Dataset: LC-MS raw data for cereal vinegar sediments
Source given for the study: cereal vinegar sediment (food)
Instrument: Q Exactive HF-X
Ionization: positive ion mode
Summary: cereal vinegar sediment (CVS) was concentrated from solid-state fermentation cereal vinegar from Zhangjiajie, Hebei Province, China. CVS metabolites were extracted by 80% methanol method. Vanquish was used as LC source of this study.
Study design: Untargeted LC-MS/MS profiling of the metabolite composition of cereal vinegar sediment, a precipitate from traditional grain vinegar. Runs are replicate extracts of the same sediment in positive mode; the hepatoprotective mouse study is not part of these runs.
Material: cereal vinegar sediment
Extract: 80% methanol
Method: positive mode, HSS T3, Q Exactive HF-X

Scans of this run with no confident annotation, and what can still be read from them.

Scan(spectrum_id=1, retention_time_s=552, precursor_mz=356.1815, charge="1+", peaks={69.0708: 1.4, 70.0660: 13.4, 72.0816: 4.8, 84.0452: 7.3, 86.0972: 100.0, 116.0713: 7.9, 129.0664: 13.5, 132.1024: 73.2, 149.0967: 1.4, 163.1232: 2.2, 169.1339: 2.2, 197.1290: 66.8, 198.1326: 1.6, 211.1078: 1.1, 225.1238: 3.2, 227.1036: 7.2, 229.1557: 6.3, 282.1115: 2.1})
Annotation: Tentative composition C16H26N3O6+. The call may need more than this one scan. (p = 0.70).
Peaks:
- 229.1557 C11H21N2O3+
- 227.1036 C10H15N2O4+
- 197.1290 C10H17N2O2+
- 132.1024 C6H14NO2+
- 129.0664 C5H9N2O2+
- 116.0713 C5H10NO2+
- 86.0972 C5H12N+
- 84.0452 C4H6NO+
- 72.0816 C4H10N+
- 70.0660 C4H8N+

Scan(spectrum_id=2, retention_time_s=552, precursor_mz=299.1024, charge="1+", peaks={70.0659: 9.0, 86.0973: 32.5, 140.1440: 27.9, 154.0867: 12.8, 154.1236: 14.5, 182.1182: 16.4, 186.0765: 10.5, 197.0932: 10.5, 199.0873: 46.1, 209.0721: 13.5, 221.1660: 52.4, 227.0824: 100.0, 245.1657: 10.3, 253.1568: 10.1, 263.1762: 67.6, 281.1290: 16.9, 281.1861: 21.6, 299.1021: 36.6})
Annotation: Tentative composition C16H15N2O4+.

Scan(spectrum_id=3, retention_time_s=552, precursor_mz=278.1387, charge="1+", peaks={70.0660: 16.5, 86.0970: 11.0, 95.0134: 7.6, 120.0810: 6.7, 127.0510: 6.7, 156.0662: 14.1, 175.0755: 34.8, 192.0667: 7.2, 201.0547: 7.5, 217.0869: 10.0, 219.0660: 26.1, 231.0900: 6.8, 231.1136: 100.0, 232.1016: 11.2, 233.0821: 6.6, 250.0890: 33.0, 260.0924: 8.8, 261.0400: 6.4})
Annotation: Losses from the precursor: C3H9N to 219.0660. By mass alone: 156.0662 C7H10NO3+, 127.0510 C5H7N2O2+, 120.0810 C8H10N+, 95.0134 C5H3O2+, 86.0970 C5H12N+, 70.0660 C4H8N+. Possible markers: 70.0660 (proline immonium).

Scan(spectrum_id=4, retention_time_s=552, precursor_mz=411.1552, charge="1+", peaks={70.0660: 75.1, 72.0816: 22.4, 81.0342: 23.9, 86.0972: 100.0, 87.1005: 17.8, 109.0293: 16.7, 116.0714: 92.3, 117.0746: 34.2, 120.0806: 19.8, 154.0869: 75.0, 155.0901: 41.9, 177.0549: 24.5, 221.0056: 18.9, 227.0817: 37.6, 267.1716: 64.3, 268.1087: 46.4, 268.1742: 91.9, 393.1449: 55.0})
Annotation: By mass alone: 154.0869 C8H12NO2+, 116.0714 C5H10NO2+, 109.0293 C6H5O2+, 86.0972 C5H12N+, 81.0342 C5H5O+, 72.0816 C4H10N+, 70.0660 C4H8N+. Possible markers: 86.0972 (leucine or isoleucine immonium), 70.0660 (proline immonium).

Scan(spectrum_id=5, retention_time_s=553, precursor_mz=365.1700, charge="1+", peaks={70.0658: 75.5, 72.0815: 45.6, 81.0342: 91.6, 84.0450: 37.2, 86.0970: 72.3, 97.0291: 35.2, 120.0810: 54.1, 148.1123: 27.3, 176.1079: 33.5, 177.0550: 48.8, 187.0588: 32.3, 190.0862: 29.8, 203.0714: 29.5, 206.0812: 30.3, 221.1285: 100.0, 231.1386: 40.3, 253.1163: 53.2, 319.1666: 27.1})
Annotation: Tentative composition C18H25N2O6+. A better scan would help confirm this. (p = 0.67).
Peaks:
- 319.1666 C17H23N2O4+ (CH2O2 lost)
- 231.1386 C15H19O2+
- 221.1285 C12H17N2O2+
- 206.0812 C11H12NO3+
- 203.0714 C12H11O3+
- 190.0862 C11H12NO2+
- 177.0550 C10H9O3+
- 176.1079 C11H14NO+
- 148.1123 C10H14N+
- 120.0810 C8H10N+
- 97.0291 C5H5O2+
- 86.0970 C5H12N+
- 84.0450 C4H6NO+
- 81.0342 C5H5O+
- 72.0815 C4H10N+
- 70.0658 C4H8N+

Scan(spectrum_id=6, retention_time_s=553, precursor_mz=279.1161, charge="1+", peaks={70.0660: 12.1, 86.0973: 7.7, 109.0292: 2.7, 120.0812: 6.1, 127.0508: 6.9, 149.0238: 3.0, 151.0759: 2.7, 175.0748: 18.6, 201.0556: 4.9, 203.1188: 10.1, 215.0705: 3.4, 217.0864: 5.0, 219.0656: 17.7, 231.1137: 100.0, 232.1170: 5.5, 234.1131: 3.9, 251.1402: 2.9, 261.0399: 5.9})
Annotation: Ion C14H19N2O2S+, likely [M+H]+ of C14H18N2O2S; structure open. (p = 0.78).
Peaks:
- 231.1137 C13H15N2O2+ (CH4S lost)
- 203.1188 C12H15N2O+ (C2H4OS lost)
- 127.0508 C5H7N2O2+
- 120.0812 C8H10N+
- 86.0973 C5H12N+
- 70.0660 C4H8N+
Chance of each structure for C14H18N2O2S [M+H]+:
- CSCCC1NC(=O)N(CCc2ccccc2)C1=O 10%
- not listed 90%

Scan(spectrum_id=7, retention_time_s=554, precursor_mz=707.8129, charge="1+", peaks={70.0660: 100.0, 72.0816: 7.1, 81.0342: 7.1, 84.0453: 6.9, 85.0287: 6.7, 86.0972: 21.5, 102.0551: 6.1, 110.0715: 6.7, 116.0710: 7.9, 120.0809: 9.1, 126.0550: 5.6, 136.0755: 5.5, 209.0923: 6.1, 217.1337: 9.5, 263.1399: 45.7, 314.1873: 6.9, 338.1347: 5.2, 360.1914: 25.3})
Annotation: By mass alone: 120.0809 C8H10N+, 116.0710 C5H10NO2+, 110.0715 C5H8N3+, 102.0551 C4H8NO2+, 86.0972 C5H12N+, 85.0287 C4H5O2+, 84.0453 C4H6NO+, 81.0342 C5H5O+, 72.0816 C4H10N+, 70.0660 C4H8N+. Possible markers: 86.0972 (leucine or isoleucine immonium), 70.0660 (proline immonium).

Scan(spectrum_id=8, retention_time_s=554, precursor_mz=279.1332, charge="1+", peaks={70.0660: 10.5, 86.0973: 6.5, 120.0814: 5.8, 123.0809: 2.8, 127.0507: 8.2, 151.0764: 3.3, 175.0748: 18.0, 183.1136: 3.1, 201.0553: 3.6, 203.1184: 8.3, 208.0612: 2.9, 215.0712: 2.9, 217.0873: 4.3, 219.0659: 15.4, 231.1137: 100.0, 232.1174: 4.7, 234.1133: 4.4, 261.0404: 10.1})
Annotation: Ion C14H19N2O4+, likely [M+H]+ of C14H18N2O4; structure open. (p = 0.77).
Peaks:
- 234.1133 C13H16NO3+ (CH3NO lost)
- 231.1137 C13H15N2O2+ (CH4O2 lost)
- 219.0659 C12H11O4+ (C2H8N2 lost)
- 217.0873 C13H13O3+ (CH6N2O lost)
- 203.1184 C12H15N2O+ (C2H4O3 lost)
- 127.0507 C5H7N2O2+
- 120.0814 C8H10N+
- 86.0973 C5H12N+
- 70.0660 C4H8N+

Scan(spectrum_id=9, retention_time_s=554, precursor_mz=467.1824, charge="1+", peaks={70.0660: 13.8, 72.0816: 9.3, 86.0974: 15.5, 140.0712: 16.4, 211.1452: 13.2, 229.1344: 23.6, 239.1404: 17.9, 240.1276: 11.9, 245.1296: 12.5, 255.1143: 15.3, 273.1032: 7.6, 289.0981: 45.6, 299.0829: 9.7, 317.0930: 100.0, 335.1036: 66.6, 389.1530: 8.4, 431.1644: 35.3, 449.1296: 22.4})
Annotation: Losses from the precursor: 2 H2O to 431.1644. By mass alone: 140.0712 C7H10NO2+, 86.0974 C5H12N+, 72.0816 C4H10N+, 70.0660 C4H8N+. Possible markers: 86.0974 (leucine or isoleucine immonium).

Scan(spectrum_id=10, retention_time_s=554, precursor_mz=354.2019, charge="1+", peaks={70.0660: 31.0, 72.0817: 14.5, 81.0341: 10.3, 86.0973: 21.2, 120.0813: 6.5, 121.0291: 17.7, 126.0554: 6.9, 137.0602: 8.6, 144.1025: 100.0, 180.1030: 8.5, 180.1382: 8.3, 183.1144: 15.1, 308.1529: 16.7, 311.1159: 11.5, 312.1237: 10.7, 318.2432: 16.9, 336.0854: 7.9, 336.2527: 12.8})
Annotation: Tentative composition C17H28N3O5+. (p = 0.56).
Peaks:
- 183.1144 C9H15N2O2+
- 180.1382 C11H18NO+
- 180.1030 C10H14NO2+
- 144.1025 C7H14NO2+
- 137.0602 C8H9O2+
- 126.0554 C6H8NO2+
- 121.0291 C7H5O2+
- 120.0813 C8H10N+
- 86.0973 C5H12N+
- 81.0341 C5H5O+
- 72.0817 C4H10N+
- 70.0660 C4H8N+

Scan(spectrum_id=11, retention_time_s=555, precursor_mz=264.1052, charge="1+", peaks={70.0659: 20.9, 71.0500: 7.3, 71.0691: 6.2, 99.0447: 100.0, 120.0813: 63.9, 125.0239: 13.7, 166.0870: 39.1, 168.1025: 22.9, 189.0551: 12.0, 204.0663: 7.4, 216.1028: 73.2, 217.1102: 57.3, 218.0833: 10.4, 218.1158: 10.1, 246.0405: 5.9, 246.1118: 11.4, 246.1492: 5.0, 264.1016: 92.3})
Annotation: Tentative formulas, best first: C14H18NO2S+ (66% of fragment height). Top candidate: [M+H]+ of C14H17NO2S. If C14H18NO2S+: assigned ions: 216.1028 C13H14NO2+, 168.1025 C9H14NO2+, 166.0870 C9H12NO2+, 120.0813 C8H10N+, 99.0447 C5H7O2+, 71.0500 C4H7O+, 70.0659 C4H8N+. Losses from the precursor: CH4S to 216.1028.

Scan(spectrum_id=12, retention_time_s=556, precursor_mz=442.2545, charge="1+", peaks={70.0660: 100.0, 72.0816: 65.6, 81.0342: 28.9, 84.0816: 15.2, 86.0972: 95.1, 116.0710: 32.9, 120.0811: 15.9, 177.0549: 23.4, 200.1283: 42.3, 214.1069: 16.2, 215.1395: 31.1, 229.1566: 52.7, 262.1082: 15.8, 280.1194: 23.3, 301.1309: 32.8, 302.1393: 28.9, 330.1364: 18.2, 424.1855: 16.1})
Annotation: By mass alone: 120.0811 C8H10N+, 116.0710 C5H10NO2+, 86.0972 C5H12N+, 84.0816 C5H10N+, 81.0342 C5H5O+, 72.0816 C4H10N+, 70.0660 C4H8N+. Possible markers: 120.0811 (phenylalanine immonium), 86.0972 (leucine or isoleucine immonium), 84.0816 (lysine or pipecolate immonium).

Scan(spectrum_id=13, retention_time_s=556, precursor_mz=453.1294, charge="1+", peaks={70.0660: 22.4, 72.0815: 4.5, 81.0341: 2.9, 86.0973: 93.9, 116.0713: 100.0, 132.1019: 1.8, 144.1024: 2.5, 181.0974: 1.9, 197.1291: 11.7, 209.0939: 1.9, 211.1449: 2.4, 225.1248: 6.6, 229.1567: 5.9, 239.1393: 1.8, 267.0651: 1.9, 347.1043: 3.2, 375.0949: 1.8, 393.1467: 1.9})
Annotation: Tentative formulas, best first: C23H21N2O8+ (88% of fragment height). Top candidate: [M+H]+ of C23H20N2O8. If C23H21N2O8+: peaks explained: 116.0713 C5H10NO2+, 86.0973 C5H12N+, 72.0815 C4H10N+, 70.0660 C4H8N+.

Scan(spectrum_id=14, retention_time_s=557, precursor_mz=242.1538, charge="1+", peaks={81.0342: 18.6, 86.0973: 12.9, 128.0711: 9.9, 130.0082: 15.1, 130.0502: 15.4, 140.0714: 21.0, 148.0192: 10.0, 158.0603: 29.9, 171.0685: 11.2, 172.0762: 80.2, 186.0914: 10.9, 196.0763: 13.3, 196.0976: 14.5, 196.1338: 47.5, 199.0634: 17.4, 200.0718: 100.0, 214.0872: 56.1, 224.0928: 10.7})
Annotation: Losses from the precursor: C4H8 to 186.0914. By mass alone: 86.0973 C5H12N+, 81.0342 C5H5O+.

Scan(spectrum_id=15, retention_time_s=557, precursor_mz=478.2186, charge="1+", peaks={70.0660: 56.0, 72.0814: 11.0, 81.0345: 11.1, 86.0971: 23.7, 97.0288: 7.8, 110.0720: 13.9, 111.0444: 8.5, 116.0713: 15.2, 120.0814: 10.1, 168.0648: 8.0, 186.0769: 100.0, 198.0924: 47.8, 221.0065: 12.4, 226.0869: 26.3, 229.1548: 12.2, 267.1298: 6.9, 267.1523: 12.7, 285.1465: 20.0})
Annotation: By mass alone: 120.0814 C8H10N+, 116.0713 C5H10NO2+, 111.0444 C6H7O2+, 110.0720 C5H8N3+, 97.0288 C5H5O2+, 86.0971 C5H12N+, 81.0345 C5H5O+, 72.0814 C4H10N+, 70.0660 C4H8N+. Possible markers: 86.0971 (leucine or isoleucine immonium), 70.0660 (proline immonium).

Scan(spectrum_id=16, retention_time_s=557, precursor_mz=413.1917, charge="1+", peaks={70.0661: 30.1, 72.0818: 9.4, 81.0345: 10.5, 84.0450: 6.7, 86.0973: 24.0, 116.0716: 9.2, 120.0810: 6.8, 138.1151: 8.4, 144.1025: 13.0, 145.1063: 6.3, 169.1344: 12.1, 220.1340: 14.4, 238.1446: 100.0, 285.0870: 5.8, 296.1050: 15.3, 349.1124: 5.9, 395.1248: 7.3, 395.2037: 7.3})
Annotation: Tentative formulas, best first: C19H29N2O8+ (73% of fragment height). By mass alone: 169.1344 C9H17N2O+, 144.1025 C7H14NO2+, 120.0810 C8H10N+, 116.0716 C5H10NO2+, 86.0973 C5H12N+, 84.0450 C4H6NO+, 81.0345 C5H5O+, 70.0661 C4H8N+. Possible markers: 86.0973 (leucine or isoleucine immonium), 70.0661 (proline immonium).

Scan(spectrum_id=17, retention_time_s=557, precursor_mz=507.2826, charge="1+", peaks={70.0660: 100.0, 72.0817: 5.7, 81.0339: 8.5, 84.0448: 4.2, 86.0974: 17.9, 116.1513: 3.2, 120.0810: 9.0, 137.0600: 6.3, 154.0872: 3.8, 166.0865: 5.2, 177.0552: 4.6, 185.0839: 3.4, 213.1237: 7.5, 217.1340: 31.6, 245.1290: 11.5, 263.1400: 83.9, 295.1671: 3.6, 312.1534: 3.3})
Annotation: By mass alone: 120.0810 C8H10N+, 86.0974 C5H12N+, 81.0339 C5H5O+, 72.0817 C4H10N+, 70.0660 C4H8N+. Possible markers: 86.0974 (leucine or isoleucine immonium), 70.0660 (proline immonium).

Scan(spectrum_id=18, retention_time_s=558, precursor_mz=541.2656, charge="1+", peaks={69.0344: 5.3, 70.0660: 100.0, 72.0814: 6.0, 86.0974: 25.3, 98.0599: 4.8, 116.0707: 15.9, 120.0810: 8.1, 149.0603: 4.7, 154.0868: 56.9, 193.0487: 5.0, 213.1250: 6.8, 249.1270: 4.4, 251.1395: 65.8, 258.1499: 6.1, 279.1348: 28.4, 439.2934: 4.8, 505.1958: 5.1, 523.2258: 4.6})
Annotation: Ion C28H37N4O7+, likely [M+H]+ of C28H36N4O7; structure open. This ion alone may not settle the call. (p = 0.75).
Peaks:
- 279.1348 C14H19N2O4+
- 258.1499 C16H20NO2+
- 251.1395 C13H19N2O3+
- 213.1250 C10H17N2O3+
- 154.0868 C8H12NO2+
- 149.0603 C9H9O2+
- 120.0810 C8H10N+
- 116.0707 C5H10NO2+
- 98.0599 C5H8NO+
- 86.0974 C5H12N+
- 72.0814 C4H10N+
- 70.0660 C4H8N+
- 69.0344 C4H5O+

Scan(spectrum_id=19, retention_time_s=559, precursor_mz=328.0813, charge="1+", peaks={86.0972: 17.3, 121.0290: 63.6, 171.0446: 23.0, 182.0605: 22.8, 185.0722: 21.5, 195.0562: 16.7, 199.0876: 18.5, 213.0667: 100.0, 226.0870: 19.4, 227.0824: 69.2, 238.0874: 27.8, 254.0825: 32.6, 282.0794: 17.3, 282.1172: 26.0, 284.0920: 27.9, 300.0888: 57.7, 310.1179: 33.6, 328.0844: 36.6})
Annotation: Ion formula C17H14NO6+; adduct and structure open. (p = 0.97).
Peaks:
- 328.0844 C17H14NO6+ (precursor)
- 300.0888 C16H14NO5+ (CO lost)
- 284.0920 C16H14NO4+ (CO2 lost)
- 254.0825 C15H12NO3+ (C2H2O3 lost)
- 238.0874 C15H12NO2+ (C2H2O4 lost)
- 226.0870 C14H12NO2+
- 182.0605 C12H8NO+
- 171.0446 C11H7O2+
- 121.0290 C7H5O2+

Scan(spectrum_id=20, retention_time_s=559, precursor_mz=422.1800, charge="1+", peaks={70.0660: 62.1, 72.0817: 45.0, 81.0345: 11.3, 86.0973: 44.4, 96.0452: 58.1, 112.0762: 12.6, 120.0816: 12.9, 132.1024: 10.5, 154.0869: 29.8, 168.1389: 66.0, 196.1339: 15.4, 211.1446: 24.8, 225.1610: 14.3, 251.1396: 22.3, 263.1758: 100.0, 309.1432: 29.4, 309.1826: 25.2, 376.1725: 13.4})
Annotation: By mass alone: 168.1389 C10H18NO+, 154.0869 C8H12NO2+, 132.1024 C6H14NO2+, 120.0816 C8H10N+, 112.0762 C6H10NO+, 96.0452 C5H6NO+, 86.0973 C5H12N+, 81.0345 C5H5O+, 72.0817 C4H10N+, 70.0660 C4H8N+. Possible markers: 86.0973 (leucine or isoleucine immonium), 70.0660 (proline immonium).

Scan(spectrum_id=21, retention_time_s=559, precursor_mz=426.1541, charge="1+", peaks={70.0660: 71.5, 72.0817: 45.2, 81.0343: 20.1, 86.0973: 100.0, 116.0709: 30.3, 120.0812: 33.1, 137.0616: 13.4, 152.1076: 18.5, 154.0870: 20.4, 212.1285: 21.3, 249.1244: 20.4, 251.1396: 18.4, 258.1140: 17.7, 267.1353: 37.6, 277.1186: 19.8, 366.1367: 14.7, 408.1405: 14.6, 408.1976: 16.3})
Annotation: Tentative formulas, best first: C15H28N3O9S+ (85% of fragment height). By mass alone: 154.0870 C8H12NO2+, 152.1076 C9H14NO+, 120.0812 C8H10N+, 116.0709 C5H10NO2+, 86.0973 C5H12N+, 81.0343 C5H5O+, 72.0817 C4H10N+, 70.0660 C4H8N+. Possible markers: 120.0812 (phenylalanine immonium), 86.0973 (leucine or isoleucine immonium), 70.0660 (proline immonium).

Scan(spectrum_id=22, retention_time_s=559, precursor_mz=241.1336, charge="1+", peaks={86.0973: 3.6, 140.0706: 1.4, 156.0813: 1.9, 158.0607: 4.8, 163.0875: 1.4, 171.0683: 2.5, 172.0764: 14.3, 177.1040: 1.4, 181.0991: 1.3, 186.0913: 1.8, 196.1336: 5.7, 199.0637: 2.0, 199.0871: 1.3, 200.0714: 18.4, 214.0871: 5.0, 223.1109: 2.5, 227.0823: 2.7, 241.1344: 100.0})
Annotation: By mass alone: 156.0813 C11H10N+, 86.0973 C5H12N+. Possible markers: 86.0973 (leucine or isoleucine immonium).

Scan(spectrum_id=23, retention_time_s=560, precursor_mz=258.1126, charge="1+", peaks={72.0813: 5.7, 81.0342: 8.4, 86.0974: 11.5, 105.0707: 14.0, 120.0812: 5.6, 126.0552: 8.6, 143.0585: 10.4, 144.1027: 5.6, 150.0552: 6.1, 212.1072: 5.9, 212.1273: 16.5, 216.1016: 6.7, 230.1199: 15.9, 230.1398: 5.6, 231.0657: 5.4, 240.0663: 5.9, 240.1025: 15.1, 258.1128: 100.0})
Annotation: Ion formula C15H16NO3+; adduct and structure open. (p = 1.00).
Peaks:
- 258.1128 C15H16NO3+ (precursor)
- 240.1025 C15H14NO2+ (H2O lost)
- 212.1072 C14H14NO+ (CH2O2 lost)
- 150.0552 C8H8NO2+
- 126.0552 C6H8NO2+
- 120.0812 C8H10N+
- 105.0707 C8H9+
- 81.0342 C5H5O+
- 72.0813 C4H10N+

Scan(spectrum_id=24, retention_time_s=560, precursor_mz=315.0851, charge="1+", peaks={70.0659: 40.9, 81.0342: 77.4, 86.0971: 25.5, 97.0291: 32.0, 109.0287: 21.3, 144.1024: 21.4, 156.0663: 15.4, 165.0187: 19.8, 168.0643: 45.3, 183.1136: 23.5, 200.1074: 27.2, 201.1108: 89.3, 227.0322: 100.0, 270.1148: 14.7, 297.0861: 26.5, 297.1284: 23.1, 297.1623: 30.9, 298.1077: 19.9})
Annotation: By mass alone: 156.0663 C7H10NO3+, 144.1024 C7H14NO2+, 109.0287 C6H5O2+, 97.0291 C5H5O2+, 86.0971 C5H12N+, 81.0342 C5H5O+, 70.0659 C4H8N+. Possible markers: 86.0971 (leucine or isoleucine immonium), 70.0659 (proline immonium).

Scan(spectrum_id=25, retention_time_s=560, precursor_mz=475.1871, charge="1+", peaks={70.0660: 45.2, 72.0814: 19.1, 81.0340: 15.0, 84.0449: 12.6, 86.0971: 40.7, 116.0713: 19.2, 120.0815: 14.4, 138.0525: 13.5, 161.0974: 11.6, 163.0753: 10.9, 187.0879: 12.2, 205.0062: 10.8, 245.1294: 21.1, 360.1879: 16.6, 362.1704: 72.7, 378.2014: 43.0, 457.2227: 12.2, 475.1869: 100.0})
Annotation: By mass alone: 120.0815 C8H10N+, 116.0713 C5H10NO2+, 86.0971 C5H12N+, 84.0449 C4H6NO+, 81.0340 C5H5O+, 72.0814 C4H10N+, 70.0660 C4H8N+. Possible markers: 120.0815 (phenylalanine immonium), 86.0971 (leucine or isoleucine immonium), 84.0449 (glutamate or glutamine fragment).
